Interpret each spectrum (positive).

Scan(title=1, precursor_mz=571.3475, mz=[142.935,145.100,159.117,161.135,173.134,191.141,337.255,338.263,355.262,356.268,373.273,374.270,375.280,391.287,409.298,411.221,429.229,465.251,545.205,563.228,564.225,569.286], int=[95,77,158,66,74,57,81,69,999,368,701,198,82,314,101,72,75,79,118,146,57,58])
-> Composition C30H51O10+; not identified further. This scan alone may not settle the call. Retention 280 s.

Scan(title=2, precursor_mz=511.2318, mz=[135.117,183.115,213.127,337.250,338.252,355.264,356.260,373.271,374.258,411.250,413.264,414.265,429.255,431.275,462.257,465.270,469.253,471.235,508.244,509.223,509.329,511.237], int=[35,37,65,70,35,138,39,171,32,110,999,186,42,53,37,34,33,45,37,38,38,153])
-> Tentatively Cholic acid 3-sulfate, CC(CCC(=O)O)C1CCC2C3C(O)CC4CC(OS(=O)(=O)O)CCC4(C)C3CC(O)C12C or a related isomer (C24H40O8S, [M+Na]+). Likely class: Steroids and steroid derivatives. Retention 280 s.
Fragment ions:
- 337.250 = C22H34NaO+
- 373.271 = C22H38NaO3+
- 413.264 = C24H38NaO4+
- 431.275 = C24H40NaO5+
- 511.237 = C24H40NaO8S+ (precursor)
Chance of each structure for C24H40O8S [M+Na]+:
- CC(CCC(=O)O)C1CCC2C3C(O)C(O)C4CC(OS(=O)(=O)O)CCC4(C)C3CCC12C (0.07)
- CC(CCC(=O)O)C1CCC2C3C(OS(=O)(=O)O)C(O)C4CC(O)CCC4(C)C3CCC12C (0.06)
- Cholic acid 3-sulfate, CC(CCC(=O)O)C1CCC2C3C(O)CC4CC(OS(=O)(=O)O)CCC4(C)C3CC(O)C12C (0.06)
- not listed (0.81)

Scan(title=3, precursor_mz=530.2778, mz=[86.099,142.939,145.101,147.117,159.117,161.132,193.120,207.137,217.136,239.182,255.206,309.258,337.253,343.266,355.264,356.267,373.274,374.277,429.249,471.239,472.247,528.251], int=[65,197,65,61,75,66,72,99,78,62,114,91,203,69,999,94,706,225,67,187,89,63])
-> Tentative composition C26H44NO8S+. Retention 280 s.
Fragment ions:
- 145.101 = C11H13+
- 147.117 = C11H15+
- 159.117 = C12H15+
- 161.132 = C12H17+
- 207.137 = C13H19O2+
- 239.182 = C15H27S+
- 309.258 = C23H33+
- 337.253 = C24H33O+
- 343.266 = C20H39O2S+
- 373.274 = C24H37O3+
- 471.239 = C24H39O7S+

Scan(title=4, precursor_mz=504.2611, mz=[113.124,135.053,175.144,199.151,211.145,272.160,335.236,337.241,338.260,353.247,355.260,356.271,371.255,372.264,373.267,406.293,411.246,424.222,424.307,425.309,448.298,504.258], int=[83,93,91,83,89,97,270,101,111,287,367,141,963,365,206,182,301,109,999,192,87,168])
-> Tentative composition C24H42NO8S+. This scan alone may not settle the call. Retention 284 s.

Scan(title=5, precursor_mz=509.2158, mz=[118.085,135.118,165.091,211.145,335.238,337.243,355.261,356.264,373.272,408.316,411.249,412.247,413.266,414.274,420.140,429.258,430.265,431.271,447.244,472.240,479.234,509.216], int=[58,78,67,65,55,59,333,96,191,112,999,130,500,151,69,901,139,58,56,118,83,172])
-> Ion C24H38NaO8S+, likely [M+Na]+ of C24H38O8S; structure open. This scan alone may not settle the call. Retention 284 s.
Fragment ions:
- 135.118 = C10H15+
- 165.091 = C10H13O2+
- 355.261 = C22H36NaO2+
- 373.272 = C22H38NaO3+
- 411.249 = C24H36NaO4+
- 412.247 = C22H36O7+•
- 413.266 = C24H38NaO4+
- 509.216 = C24H38NaO8S+ (precursor)
Chance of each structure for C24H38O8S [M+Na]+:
- CC(CCC(=O)O)C1CCC2C3C(O)CC4CC(OS(=O)(=O)O)CCC4(C)C3CC(=O)C12C (in silico) (0.04)
- CC(CCC(=O)O)C1CCC2C3C(=O)CC4CC(OS(=O)(=O)O)CCC4(C)C3CC(O)C12C (in silico) (0.03)
- CC(CCC(=O)O)C1CCC2C3C(OS(=O)(=O)O)CC4CC(=O)CCC4(C)C3CC(O)C12C (0.03)
- not listed (0.90)

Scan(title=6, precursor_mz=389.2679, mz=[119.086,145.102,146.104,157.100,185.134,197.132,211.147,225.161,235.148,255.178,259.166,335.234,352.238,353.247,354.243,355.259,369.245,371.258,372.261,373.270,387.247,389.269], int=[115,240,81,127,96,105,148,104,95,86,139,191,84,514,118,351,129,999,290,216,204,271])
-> Ion C24H37O4+, likely [M+H]+ of C24H36O4; structure open. This scan alone may not settle the call. Retention 285 s.
Fragment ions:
- 119.086 = C9H11+
- 145.102 = C11H13+
- 157.100 = C12H13+
- 197.132 = C15H17+
- 211.147 = C16H19+
- 353.247 = C24H33O2+
- 371.258 = C24H35O3+
- 389.269 = C24H37O4+ (precursor)
Chance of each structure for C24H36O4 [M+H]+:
- 3,12-Diketocholanic acid, CC(CCC(=O)O)C1CCC2C3CCC4CC(=O)CCC4(C)C3CC(=O)C12C (0.09)
- 3beta-Hydroxy-11-oxo-5beta-chol-8-en-24-oic Acid, CC(CCC(=O)O)C1CCC2C3=C(C(=O)CC21C)C1(C)CCC(O)CC1CC3 (0.08)
- 3alpha-Hydroxy-15-oxo-5beta-chol-8-en-24-oic Acid, CC(CCC(=O)O)C1CC(=O)C2C3=C(CCC21C)C1(C)CCC(O)CC1CC3 (0.06)
- 3beta-Hydroxy-7-oxochol-5-en-24-oic Acid, CC(CCC(=O)O)C1CCC2C3C(=O)C=C4CC(O)CCC4(C)C3CCC12C (0.05)
- not listed (0.72)

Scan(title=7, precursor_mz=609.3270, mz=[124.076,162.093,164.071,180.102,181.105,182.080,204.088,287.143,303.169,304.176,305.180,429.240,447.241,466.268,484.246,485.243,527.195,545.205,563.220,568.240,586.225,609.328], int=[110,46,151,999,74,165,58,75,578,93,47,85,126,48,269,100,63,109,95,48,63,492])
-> Ion C33H45N4O7+, likely [M+H]+ of C33H44N4O7; structure open. Likely class: Tetrapyrroles and derivatives. Retention 286 s.
Fragment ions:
- 124.076 = C7H10NO+
- 164.071 = C9H10NO2+
- 180.102 = C10H14NO2+
- 287.143 = C21H19O+
- 303.169 = C17H23N2O3+
- 304.176 = C14H26NO6+
- 305.180 = C12H25N4O5+
- 466.268 = C27H36N3O4+
- 485.243 = C30H33N2O4+
- 609.328 = C33H45N4O7+ (precursor)
Chance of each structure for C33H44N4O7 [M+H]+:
- CCC1=C(C)C(Cc2[nH]c(Cc3[nH]c(CC4NC(=O)C(C)=C4CCO)c(C)c3CCC(=O)O)c(CCC(=O)O)c2C)NC1=O (0.30)
- CC=C1C(=O)NC(Cc2[nH]c(Cc3[nH]c(=CC4NC(=O)C(C)C4CC)c(=CO)c3CCC(=O)O)c(CCC(=O)O)c2C)C1C (0.05)
- not listed (0.65)

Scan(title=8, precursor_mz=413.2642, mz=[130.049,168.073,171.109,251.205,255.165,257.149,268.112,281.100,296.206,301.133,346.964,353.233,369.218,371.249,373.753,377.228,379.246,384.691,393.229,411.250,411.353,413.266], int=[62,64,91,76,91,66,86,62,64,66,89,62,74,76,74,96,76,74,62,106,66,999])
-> Tentative composition C24H38NaO4+. This scan alone may not settle the call. Retention 295 s.

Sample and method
Organism or sample type: Mus musculus
Instrument: maXis
Preparation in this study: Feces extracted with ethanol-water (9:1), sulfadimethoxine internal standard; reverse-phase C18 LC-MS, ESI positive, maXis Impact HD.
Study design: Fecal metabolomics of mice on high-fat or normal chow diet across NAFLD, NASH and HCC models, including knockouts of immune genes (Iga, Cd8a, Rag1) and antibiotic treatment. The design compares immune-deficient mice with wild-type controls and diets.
Strain: C57Bl/6
Material: feces
Antibiotics: none
Treatment: high-fat diet
Method: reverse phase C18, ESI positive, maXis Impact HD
Health: Colon, NASH, obese
Time: 11 months
Extract: ethanol-water (9:1)
Data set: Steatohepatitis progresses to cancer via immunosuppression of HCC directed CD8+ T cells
